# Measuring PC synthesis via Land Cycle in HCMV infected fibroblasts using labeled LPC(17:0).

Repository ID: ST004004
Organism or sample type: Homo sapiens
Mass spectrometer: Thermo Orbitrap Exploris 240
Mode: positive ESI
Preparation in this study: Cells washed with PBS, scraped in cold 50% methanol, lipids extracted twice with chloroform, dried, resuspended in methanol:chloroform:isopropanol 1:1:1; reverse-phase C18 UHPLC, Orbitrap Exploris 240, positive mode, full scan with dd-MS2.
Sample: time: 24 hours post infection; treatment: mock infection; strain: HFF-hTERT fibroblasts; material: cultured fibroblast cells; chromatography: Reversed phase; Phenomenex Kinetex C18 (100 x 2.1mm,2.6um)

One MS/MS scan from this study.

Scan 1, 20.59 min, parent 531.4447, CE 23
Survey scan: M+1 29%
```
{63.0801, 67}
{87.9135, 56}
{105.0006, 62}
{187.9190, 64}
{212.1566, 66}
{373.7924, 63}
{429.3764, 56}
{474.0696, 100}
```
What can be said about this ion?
Ion formula probably C30H60NO6+. The selected precursor is its M+1 isotope peak.
